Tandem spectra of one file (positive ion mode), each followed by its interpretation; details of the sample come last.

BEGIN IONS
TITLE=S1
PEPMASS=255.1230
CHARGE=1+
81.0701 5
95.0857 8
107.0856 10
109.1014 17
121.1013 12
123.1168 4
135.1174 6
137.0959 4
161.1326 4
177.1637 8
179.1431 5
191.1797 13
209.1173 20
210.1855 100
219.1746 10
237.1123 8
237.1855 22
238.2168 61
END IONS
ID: Tentative composition C13H19O5+. The call may need more than this one scan. Elutes at 9.2 min.

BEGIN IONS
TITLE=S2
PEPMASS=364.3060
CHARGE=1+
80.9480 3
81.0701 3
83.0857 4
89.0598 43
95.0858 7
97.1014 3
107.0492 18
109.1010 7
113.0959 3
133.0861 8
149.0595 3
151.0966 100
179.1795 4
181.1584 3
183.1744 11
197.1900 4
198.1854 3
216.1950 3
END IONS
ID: Ion C19H42NO5+, likely [M+NH4]+ of C19H38O5; structure open. (p = 0.80). Elutes at 9.5 min.
Peak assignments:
- 83.0857 C6H11+
- 95.0858 C7H11+
- 107.0492 C7H7O+
- 109.1010 C8H13+
- 151.0966 C6H15O4+
- 179.1795 C13H23+
- 183.1744 C12H23O+
- 197.1900 C13H25O+

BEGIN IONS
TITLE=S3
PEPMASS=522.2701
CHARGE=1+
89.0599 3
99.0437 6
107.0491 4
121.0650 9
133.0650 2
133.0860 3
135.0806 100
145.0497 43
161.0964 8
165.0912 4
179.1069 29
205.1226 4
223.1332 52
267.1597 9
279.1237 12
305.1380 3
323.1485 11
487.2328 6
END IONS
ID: Tentative composition C27H40NO9+. (p = 0.54). Elutes at 8.8 min.
Peak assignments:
- 99.0437 C5H7O2+
- 107.0491 C7H7O+
- 121.0650 C8H9O+
- 135.0806 C9H11O+
- 145.0497 C6H9O4+
- 161.0964 C11H13O+
- 179.1069 C11H15O2+
- 205.1226 C13H17O2+
- 223.1332 C13H19O3+
- 267.1597 C15H23O4+
- 279.1237 C15H19O5+
- 323.1485 C17H23O6+
- 487.2328 C27H35O8+

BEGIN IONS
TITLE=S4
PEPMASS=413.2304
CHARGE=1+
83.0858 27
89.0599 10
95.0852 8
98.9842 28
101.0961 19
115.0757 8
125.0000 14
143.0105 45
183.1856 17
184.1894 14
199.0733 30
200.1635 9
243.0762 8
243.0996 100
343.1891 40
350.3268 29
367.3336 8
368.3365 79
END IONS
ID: Ion C18H38O8P+, likely [M+H]+ of C18H37O8P; structure open. Class: Organic phosphoric acids and derivatives. (p = 0.87). Elutes at 9.3 min.
Peak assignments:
- 83.0858 C6H11+
- 89.0599 C4H9O2+
- 95.0852 C7H11+
- 98.9842 H4O4P+
- 101.0961 C6H13O+
- 115.0757 C6H11O2+
- 125.0000 C2H6O4P+
- 143.0105 C2H8O5P+
- 199.0733 C6H16O5P+
- 243.0996 C8H20O6P+
- 343.1891 C14H32O7P+

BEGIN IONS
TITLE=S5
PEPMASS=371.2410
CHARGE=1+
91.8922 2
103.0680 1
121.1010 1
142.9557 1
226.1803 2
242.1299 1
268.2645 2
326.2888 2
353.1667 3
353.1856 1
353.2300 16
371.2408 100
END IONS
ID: Precursor loses H2O to 353.2300. Low-mass fragments fit 121.1010 C9H13+. Elutes at 8.9 min.

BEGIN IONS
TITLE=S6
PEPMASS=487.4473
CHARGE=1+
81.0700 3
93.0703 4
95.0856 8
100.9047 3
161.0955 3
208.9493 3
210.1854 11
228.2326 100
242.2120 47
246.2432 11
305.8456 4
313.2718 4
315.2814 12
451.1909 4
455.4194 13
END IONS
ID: Candidate ion formulas, none certain: C28H59N2O4+ (score 0.78, explains 63%). Assuming C28H59N2O4+: assigned ions: 246.2432 C14H32NO2+, 242.2120 C14H28NO2+, 228.2326 C14H30NO+, 210.1854 C13H24NO+, 95.0856 C7H11+, 93.0703 C7H9+. Elutes at 9.4 min.

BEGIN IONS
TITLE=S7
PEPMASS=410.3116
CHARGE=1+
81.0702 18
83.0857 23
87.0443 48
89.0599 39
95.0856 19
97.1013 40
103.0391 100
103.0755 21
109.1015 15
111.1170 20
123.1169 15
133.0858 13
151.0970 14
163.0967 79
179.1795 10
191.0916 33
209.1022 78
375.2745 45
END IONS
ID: Precursor loses H2O + NH3 to 375.2745. Candidate ion formulas, none certain: C20H44NO7+ (score 0.84, explains 100%). Top candidate: [M+NH4]+ of C20H40O7. Assuming C20H44NO7+: peaks explained: 375.2745 C20H39O6+, 209.1022 C8H17O6+, 191.0916 C8H15O5+, 179.1795 C13H23+, 163.0967 C7H15O4+, 151.0970 C6H15O4+, 133.0858 C6H13O3+, 123.1169 C9H15+, 111.1170 C8H15+, 109.1015 C8H13+, 103.0755 C5H11O2+, 103.0391 C4H7O3+, 97.1013 C7H13+, 95.0856 C7H11+, 89.0599 C4H9O2+, 87.0443 C4H7O2+, 83.0857 C6H11+, 81.0702 C6H9+. Elutes at 8.9 min.

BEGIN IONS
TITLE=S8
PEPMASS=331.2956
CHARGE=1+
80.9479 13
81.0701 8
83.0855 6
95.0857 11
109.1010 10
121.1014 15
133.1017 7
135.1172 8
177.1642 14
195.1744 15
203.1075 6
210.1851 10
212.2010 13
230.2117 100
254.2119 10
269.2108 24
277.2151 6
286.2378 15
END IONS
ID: Precursor loses C2H7N to 286.2378. Low-mass fragments fit 121.1014 C9H13+, 109.1010 C8H13+, 95.0857 C7H11+, 83.0855 C6H11+, 81.0701 C6H9+. Candidate ion formulas, none certain: C18H39N2O3+ (score 0.31, explains 67%). Elutes at 9.1 min.

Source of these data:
Source given for the study: Ocean Environmental Samples
Mass spectrometer: Q Exactive
Run details: method: Q Exactive
Title: 220420 EcoHABMBARI0421 EnvMetabOrbi
Keywords: Ocean
